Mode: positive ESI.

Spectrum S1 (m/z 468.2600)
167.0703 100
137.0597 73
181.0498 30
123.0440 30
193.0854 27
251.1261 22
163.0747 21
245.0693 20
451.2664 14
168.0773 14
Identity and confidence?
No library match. No formula scored well. Fragments with one fitting formula: 123.0440 C7H7O2+. Elutes at 2.3 min.

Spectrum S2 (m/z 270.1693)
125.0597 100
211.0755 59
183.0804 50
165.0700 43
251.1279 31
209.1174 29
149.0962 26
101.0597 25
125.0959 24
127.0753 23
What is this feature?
Likely formula C14H20O4 ([M+NH4]+, ion C14H24NO4+). This scan alone may not settle the call. Elutes at 2.3 min.
Annotated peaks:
209.1174 C12H17O3+ loss of C2H7NO
149.0962 C10H13O+ loss of C4H11NO3
127.0753 C7H11O2+ loss of C7H13NO2
125.0959 C8H13O+ loss of C6H11NO3
125.0597 C7H9O2+ loss of C7H15NO2
101.0597 C5H9O2+ loss of C9H15NO2

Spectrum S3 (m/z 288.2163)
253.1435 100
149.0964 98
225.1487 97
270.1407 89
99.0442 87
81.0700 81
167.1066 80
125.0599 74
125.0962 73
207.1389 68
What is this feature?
Tentative composition C15H30NO4+. This scan alone may not settle the call. Elutes at 2.3 min.
Annotated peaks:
225.1487 C13H21O3+ loss of C2H9NO
207.1389 C13H19O2+ loss of C2H11NO2
149.0964 C10H13O+ loss of C5H17NO3
125.0962 C8H13O+ loss of C7H17NO3
125.0599 C7H9O2+ loss of C8H21NO2
99.0442 C5H7O2+ loss of C10H23NO2
81.0700 C6H9+

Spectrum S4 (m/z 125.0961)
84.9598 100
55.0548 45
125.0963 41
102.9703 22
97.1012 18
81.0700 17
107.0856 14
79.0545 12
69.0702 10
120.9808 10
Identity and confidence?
Likely formula C8H12O ([M+H]+, ion C8H13O+). Elutes at 2.3 min.

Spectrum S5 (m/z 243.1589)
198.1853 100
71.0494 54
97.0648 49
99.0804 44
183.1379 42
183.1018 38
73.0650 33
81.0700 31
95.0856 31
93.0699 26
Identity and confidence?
Likely formula C13H22O4 ([M+H]+, ion C13H23O4+). Elutes at 2.4 min.
Annotated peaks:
183.1379 C11H19O2+ loss of C2H4O2
183.1018 C10H15O3+ loss of C3H8O
99.0804 C6H11O+ loss of C7H12O3
97.0648 C6H9O+ loss of C7H14O3
95.0856 C7H11+ loss of C6H12O4
93.0699 C7H9+ loss of C6H14O4
81.0700 C6H9+ loss of C7H14O4
73.0650 C4H9O+ loss of C9H14O3
71.0494 C4H7O+ loss of C9H16O3

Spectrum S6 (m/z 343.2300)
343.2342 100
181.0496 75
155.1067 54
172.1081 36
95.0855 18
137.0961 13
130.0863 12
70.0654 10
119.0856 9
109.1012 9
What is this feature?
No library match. No formula scored well. Fragments with one fitting formula: 155.1067 C9H15O2+, 137.0961 C9H13O+, 130.0863 C6H12NO2+, 119.0856 C9H11+, 109.1012 C8H13+, 95.0855 C7H11+, 70.0654 C4H8N+. Elutes at 2.4 min.

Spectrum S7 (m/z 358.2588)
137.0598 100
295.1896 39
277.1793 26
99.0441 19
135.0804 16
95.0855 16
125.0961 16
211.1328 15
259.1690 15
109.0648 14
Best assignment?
Likely formula C19H32O5 ([M+NH4]+, ion C19H36NO5+). This scan alone may not settle the call. Elutes at 2.4 min.
Annotated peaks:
295.1896 C17H27O4+ loss of C2H9NO
277.1793 C17H25O3+ loss of C2H11NO2
259.1690 C17H23O2+ loss of C2H13NO3
211.1328 C12H19O3+ loss of C7H17NO2
137.0598 C8H9O2+
135.0804 C9H11O+
125.0961 C8H13O+
109.0648 C7H9O+
99.0441 C5H7O2+
95.0855 C7H11+

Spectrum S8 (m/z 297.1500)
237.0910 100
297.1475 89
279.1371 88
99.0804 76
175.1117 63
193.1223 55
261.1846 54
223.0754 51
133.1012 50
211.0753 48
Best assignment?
Tentative composition C19H21O3+. This scan alone may not settle the call. Elutes at 2.4 min.
Annotated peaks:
297.1475 precursor
279.1371 C19H19O2+ loss of H2O
237.0910 C16H13O2+ loss of C3H8O
223.0754 C15H11O2+ loss of C4H10O
211.0753 C14H11O2+ loss of C5H10O
193.1223 C12H17O2+ loss of C7H4O
175.1117 C12H15O+ loss of C7H6O2
133.1012 C10H13+ loss of C9H8O3
99.0804 C6H11O+ loss of C13H10O2

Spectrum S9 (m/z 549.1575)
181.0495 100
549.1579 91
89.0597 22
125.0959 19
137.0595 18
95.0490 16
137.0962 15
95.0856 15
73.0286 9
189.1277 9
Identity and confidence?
Likely formula C24H30O13 ([M+Na]+, ion C24H30NaO13+). This scan alone may not settle the call. Elutes at 2.4 min.
Annotated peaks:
549.1579 precursor
189.1277 C13H17O+
181.0495 C9H9O4+
137.0962 C9H13O+
137.0595 C8H9O2+
125.0959 C8H13O+
95.0856 C7H11+
95.0490 C6H7O+
89.0597 C4H9O2+
73.0286 C3H5O2+

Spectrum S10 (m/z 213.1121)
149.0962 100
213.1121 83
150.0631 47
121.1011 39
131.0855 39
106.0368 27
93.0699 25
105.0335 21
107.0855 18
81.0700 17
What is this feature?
Likely formula C11H16O4 ([M+H]+, ion C11H17O4+). Elutes at 2.5 min.
Annotated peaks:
213.1121 precursor
149.0962 C10H13O+ loss of CH2O2 + H2O
131.0855 C10H11+ loss of CH6O4
121.1011 C9H13+ loss of C2H4O4
107.0855 C8H11+ loss of C3H6O4
105.0335 C7H5O+ loss of C4H12O3
93.0699 C7H9+ loss of C4H8O4
81.0700 C6H9+ loss of C5H8O4

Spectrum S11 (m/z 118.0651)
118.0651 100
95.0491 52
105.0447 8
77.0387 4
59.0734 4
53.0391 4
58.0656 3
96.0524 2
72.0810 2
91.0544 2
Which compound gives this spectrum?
Tentative composition C8H8N+. Elutes at 2.5 min.

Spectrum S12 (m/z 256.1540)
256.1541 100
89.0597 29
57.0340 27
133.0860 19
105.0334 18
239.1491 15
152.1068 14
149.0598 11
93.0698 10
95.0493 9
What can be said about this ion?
Composition C13H22NO4+; not identified further. This scan alone may not settle the call. Elutes at 2.5 min.
Annotated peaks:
256.1541 precursor
152.1068 C9H14NO+ loss of C4H8O3
133.0860 C6H13O3+ loss of C7H9NO
105.0334 C7H5O+ loss of C6H17NO3
95.0493 C6H7O+ loss of C7H15NO3
93.0698 C7H9+ loss of C6H13NO4
89.0597 C4H9O2+ loss of C9H13NO2
57.0340 C3H5O+ loss of C10H17NO3

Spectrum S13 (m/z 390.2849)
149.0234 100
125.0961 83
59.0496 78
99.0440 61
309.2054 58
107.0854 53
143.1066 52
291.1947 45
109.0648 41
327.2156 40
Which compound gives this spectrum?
Tentative composition C20H40NO6+. This scan alone may not settle the call. Elutes at 2.5 min.
Annotated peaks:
327.2156 C18H31O5+ loss of C2H9NO
309.2054 C18H29O4+ loss of C2H11NO2
291.1947 C18H27O3+ loss of C2H13NO3
149.0234 C8H5O3+
143.1066 C8H15O2+
125.0961 C8H13O+
109.0648 C7H9O+
107.0854 C8H11+
99.0440 C5H7O2+
59.0496 C3H7O+

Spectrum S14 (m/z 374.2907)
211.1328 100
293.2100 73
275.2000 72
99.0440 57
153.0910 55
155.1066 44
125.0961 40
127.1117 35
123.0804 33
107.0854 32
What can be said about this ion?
Tentative composition C20H40NO5+. This spectrum alone may not be enough to confirm it. Elutes at 2.5 min.
Annotated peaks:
293.2100 C18H29O3+ loss of C2H11NO2
275.2000 C18H27O2+ loss of C2H13NO3
155.1066 C9H15O2+
153.0910 C9H13O2+
127.1117 C8H15O+
125.0961 C8H13O+
123.0804 C8H11O+
107.0854 C8H11+
99.0440 C5H7O2+

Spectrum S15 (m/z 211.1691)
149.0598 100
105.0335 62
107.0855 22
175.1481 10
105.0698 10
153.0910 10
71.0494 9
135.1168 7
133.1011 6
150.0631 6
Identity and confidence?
Likely formula C13H22O2 ([M+H]+, ion C13H23O2+). Much of the strong signal is not assigned to this ion. Elutes at 2.5 min.

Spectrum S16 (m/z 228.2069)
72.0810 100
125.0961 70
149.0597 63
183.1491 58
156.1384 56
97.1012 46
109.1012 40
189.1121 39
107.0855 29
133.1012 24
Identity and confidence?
Composition C12H26N3O+; not identified further. This scan alone may not settle the call. Elutes at 2.5 min.
Annotated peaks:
183.1491 C10H19N2O+ loss of C2H7N
156.1384 C9H18NO+ loss of C3H8N2
125.0961 C8H13O+ loss of C4H13N3
109.1012 C8H13+ loss of C4H13N3O
107.0855 C8H11+ loss of C4H15N3O
97.1012 C7H13+ loss of C5H13N3O
72.0810 C4H10N+ loss of C8H16N2O

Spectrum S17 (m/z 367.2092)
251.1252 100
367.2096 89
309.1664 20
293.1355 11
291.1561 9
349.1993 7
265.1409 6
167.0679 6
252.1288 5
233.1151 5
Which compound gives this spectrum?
Likely formula C18H32O6 ([M+Na]+, ion C18H32NaO6+). Elutes at 2.5 min.
Annotated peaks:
367.2096 precursor
349.1993 C18H30NaO5+ loss of H2O
309.1664 C15H26NaO5+ loss of C3H6O
293.1355 C14H22NaO5+ loss of C4H10O
291.1561 C15H24NaO4+ loss of C3H8O2
265.1409 C13H22NaO4+ loss of C5H10O2
251.1252 C12H20NaO4+ loss of C6H12O2
233.1151 C12H18NaO3+ loss of C6H14O3
167.0679 C7H12NaO3+

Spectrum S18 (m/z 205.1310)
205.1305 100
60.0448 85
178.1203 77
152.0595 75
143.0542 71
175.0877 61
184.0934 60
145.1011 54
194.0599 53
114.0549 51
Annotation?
Tentative composition C10H18N2NaO+. This scan alone may not settle the call. Much of the strong signal is not assigned to this ion. Elutes at 2.5 min.

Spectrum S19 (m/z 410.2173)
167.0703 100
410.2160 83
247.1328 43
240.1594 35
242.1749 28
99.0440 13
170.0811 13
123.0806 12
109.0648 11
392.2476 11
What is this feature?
Tentative composition C21H32NO7+. Elutes at 2.5 min.
Annotated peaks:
410.2160 precursor
247.1328 C15H19O3+ loss of C6H13NO4
242.1749 C13H24NO3+ loss of C8H8O4
240.1594 C13H22NO3+ loss of C8H10O4
170.0811 C8H12NO3+
167.0703 C9H11O3+
123.0806 C8H11O+
109.0648 C7H9O+
99.0440 C5H7O2+

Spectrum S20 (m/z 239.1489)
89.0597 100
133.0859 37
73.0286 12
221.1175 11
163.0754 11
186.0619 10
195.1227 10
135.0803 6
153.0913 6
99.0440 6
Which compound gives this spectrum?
Likely pentaethylene glycol, OCCOCCOCCOCCOCCO (C10H22O6, [M+H]+). Likely class: Organooxygen compounds. Elutes at 2.6 min.
Annotated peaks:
195.1227 C8H19O5+ loss of C2H4O
153.0913 C9H13O2+ loss of CH10O4
135.0803 C9H11O+ loss of CH12O5
133.0859 C6H13O3+ (*CCOCCOCCO)
99.0440 C5H7O2+ loss of C5H16O4
89.0597 C4H9O2+ (*CCOCCO)
73.0286 C3H5O2+ loss of C7H18O4
Structure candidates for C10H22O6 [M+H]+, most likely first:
pentaethylene glycol, OCCOCCOCCOCCOCCO (0.83)
something else (0.17)

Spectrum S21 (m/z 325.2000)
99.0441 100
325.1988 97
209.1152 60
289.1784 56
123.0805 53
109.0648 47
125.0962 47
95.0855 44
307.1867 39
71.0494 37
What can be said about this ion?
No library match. No formula scored well. Losses from the precursor: 2 H2O to 289.1784. Fragments with one fitting formula: 125.0962 C8H13O+, 123.0805 C8H11O+, 109.0648 C7H9O+, 99.0441 C5H7O2+, 95.0855 C7H11+, 71.0494 C4H7O+. Elutes at 2.6 min.

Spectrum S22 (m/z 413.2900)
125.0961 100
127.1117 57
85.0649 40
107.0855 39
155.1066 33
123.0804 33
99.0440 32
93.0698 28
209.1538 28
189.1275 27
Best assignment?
Tentative composition C23H41O6+. Elutes at 2.6 min.
Annotated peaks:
209.1538 C13H21O2+
189.1275 C13H17O+
155.1066 C9H15O2+
127.1117 C8H15O+
125.0961 C8H13O+
123.0804 C8H11O+
107.0855 C8H11+
99.0440 C5H7O2+
93.0698 C7H9+
85.0649 C5H9O+

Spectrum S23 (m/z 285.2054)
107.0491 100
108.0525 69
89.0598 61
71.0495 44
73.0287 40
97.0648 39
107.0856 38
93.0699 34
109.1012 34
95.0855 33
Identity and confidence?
Likely formula C16H28O4 ([M+H]+, ion C16H29O4+). Elutes at 2.6 min.
Annotated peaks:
109.1012 C8H13+ loss of C8H16O4
107.0856 C8H11+ loss of C8H18O4
107.0491 C7H7O+ loss of C9H22O3
97.0648 C6H9O+ loss of C10H20O3
95.0855 C7H11+ loss of C9H18O4
93.0699 C7H9+ loss of C9H20O4
73.0287 C3H5O2+
71.0495 C4H7O+

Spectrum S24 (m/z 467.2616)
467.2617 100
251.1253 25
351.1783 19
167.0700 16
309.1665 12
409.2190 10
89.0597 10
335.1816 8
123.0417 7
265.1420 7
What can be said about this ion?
Likely formula C23H40O8 ([M+Na]+, ion C23H40NaO8+). This scan alone may not settle the call. Elutes at 2.6 min.
Annotated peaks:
467.2617 precursor
409.2190 C20H34NaO7+ loss of C3H6O
351.1783 C17H28NaO6+ loss of C6H12O2
335.1816 C17H28NaO5+ loss of C6H12O3
309.1665 C15H26NaO5+ loss of C8H14O3
251.1253 C12H20NaO4+
167.0700 C9H11O3+
123.0417 C5H8NaO2+
89.0597 C4H9O2+

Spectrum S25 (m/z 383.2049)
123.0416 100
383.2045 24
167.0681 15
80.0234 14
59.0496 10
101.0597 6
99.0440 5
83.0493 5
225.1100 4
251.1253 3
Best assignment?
Tentative composition C18H32NaO7+. This spectrum alone may not be enough to confirm it. Elutes at 2.7 min.
Annotated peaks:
383.2045 precursor
167.0681 C7H12NaO3+
123.0416 C5H8NaO2+
101.0597 C5H9O2+
99.0440 C5H7O2+
83.0493 C5H7O+
59.0496 C3H7O+
Structure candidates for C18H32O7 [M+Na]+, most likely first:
Tributyl citrate, CCCCOC(=O)CC(O)(CC(=O)OCCCC)C(=O)OCCCC (0.43)
something else (0.57)

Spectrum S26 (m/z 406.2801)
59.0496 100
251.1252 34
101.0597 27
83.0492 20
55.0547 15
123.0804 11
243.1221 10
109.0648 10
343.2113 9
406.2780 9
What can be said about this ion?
Likely formula C20H36O7 ([M+NH4]+, ion C20H40NO7+). This scan alone may not settle the call. Elutes at 2.7 min.
Annotated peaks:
406.2780 precursor
343.2113 C18H31O6+ loss of C2H9NO
123.0804 C8H11O+
109.0648 C7H9O+
101.0597 C5H9O2+
83.0492 C5H7O+
59.0496 C3H7O+
55.0547 C4H7+

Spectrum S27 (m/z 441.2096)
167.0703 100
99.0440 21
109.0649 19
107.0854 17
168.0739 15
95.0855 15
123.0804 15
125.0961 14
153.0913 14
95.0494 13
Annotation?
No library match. Formula candidates: C22H33O9+ 0.12. Fragments with one fitting formula: 125.0961 C8H13O+, 123.0804 C8H11O+, 109.0649 C7H9O+, 107.0854 C8H11+, 99.0440 C5H7O2+, 95.0855 C7H11+, 95.0494 C6H7O+. Elutes at 2.7 min.

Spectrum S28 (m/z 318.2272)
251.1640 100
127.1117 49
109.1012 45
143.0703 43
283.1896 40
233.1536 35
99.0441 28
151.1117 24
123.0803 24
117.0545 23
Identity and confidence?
Likely formula C16H28O5 ([M+NH4]+, ion C16H32NO5+). Elutes at 2.7 min.
Annotated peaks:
283.1896 C16H27O4+ loss of H2O + NH3
251.1640 C15H23O3+ loss of CH9NO2
233.1536 C15H21O2+ loss of CH11NO3
151.1117 C10H15O+ loss of C6H17NO4
143.0703 C7H11O3+ loss of C9H21NO2
127.1117 C8H15O+ loss of C8H17NO4
123.0803 C8H11O+ loss of C8H21NO4
117.0545 C5H9O3+
109.1012 C8H13+
99.0441 C5H7O2+

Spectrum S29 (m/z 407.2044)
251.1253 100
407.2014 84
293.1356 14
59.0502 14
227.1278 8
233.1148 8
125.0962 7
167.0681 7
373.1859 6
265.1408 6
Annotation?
Likely formula C20H32O7 ([M+Na]+, ion C20H32NaO7+). Elutes at 2.7 min.
Annotated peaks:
407.2014 precursor
293.1356 C14H22NaO5+ loss of C6H10O2
265.1408 C13H22NaO4+ loss of C7H10O3
251.1253 C12H20NaO4+ loss of C8H12O3
233.1148 C12H18NaO3+ loss of C8H14O4
227.1278 C12H19O4+ loss of C8H13NaO3
167.0681 C7H12NaO3+
125.0962 C8H13O+

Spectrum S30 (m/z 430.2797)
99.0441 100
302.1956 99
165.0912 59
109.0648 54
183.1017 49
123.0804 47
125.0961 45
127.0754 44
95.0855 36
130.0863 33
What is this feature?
Tentative composition C22H40NO7+. Another ion of the same compound would help confirm this. Elutes at 2.7 min.
Annotated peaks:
302.1956 C15H28NO5+ loss of C7H12O2
183.1017 C10H15O3+
165.0912 C10H13O2+
130.0863 C6H12NO2+
127.0754 C7H11O2+
125.0961 C8H13O+
123.0804 C8H11O+
109.0648 C7H9O+
99.0441 C5H7O2+
95.0855 C7H11+

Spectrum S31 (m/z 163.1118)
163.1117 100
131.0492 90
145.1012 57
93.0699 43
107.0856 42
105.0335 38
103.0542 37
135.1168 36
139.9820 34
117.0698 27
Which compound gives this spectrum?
Composition C11H15O+; not identified further. Elutes at 2.8 min.
Annotated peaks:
163.1117 precursor
145.1012 C11H13+ loss of H2O
135.1168 C10H15+ loss of CO
117.0698 C9H9+ loss of C2H6O
107.0856 C8H11+ loss of C3H4O
105.0335 C7H5O+ loss of C4H10
103.0542 C8H7+ loss of C3H8O
93.0699 C7H9+ loss of C4H6O
Structure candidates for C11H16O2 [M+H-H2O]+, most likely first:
Dihydroactinidiolide, CC1(C)CCCC2(C)OC(=O)C=C12 (0.04)
3-hydroxy-3,7-dimethyl-2,3a,4,7a-tetrahydro-1H-inden-5-one, CC1=CC(=O)CC2C1CCC2(C)O (0.04)
CCC(O)C=CC=CC=CC(C)=O (in silico) (0.03)
something else (0.89)

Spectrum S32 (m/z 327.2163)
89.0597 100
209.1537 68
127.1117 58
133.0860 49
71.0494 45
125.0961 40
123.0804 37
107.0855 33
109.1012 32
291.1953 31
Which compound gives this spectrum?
Tentative composition C18H31O5+. Elutes at 2.8 min.
Annotated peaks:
291.1953 C18H27O3+ loss of 2 H2O
209.1537 C13H21O2+ loss of C5H10O3
127.1117 C8H15O+
125.0961 C8H13O+
123.0804 C8H11O+
109.1012 C8H13+
107.0855 C8H11+
71.0494 C4H7O+
Structure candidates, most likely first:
Antibiotic A 121, C=CC(C)(C)C1(C)OC=CC1(C)CC(=O)C(O)C(OC)C(C)O as [M+H]+ (0.14)
delta14-10-PhytoF, CCC(O)C=CC1OC(C(O)CCCCCCCC(=O)O)CC1O as [M+H-H2O]+ (0.05)
something else (0.81)

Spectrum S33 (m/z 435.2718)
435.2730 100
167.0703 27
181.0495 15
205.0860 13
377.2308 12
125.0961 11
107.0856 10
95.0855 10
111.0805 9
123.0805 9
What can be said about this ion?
Tentative composition C25H39O6+. This scan alone may not settle the call. Elutes at 2.8 min.
Annotated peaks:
435.2730 precursor
377.2308 C22H33O5+ loss of C3H6O
205.0860 C12H13O3+
181.0495 C9H9O4+
167.0703 C9H11O3+
125.0961 C8H13O+
123.0805 C8H11O+
111.0805 C7H11O+
107.0856 C8H11+
95.0855 C7H11+

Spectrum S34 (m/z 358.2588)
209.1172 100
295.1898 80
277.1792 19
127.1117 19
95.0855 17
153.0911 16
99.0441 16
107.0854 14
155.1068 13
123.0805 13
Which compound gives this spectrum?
Likely formula C19H32O5 ([M+NH4]+, ion C19H36NO5+). This scan alone may not settle the call. Elutes at 2.8 min.
Annotated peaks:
295.1898 C17H27O4+ loss of C2H9NO
277.1792 C17H25O3+ loss of C2H11NO2
155.1068 C9H15O2+
153.0911 C9H13O2+
127.1117 C8H15O+
123.0805 C8H11O+
107.0854 C8H11+
99.0441 C5H7O2+
95.0855 C7H11+

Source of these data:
Source given for the study: environmental samples
Mass spectrometer: Q Exactive
Preparation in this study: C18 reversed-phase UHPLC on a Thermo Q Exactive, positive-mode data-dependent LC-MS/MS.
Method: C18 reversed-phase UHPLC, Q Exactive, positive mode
Title: EMP 500 Metabolomics
Accession: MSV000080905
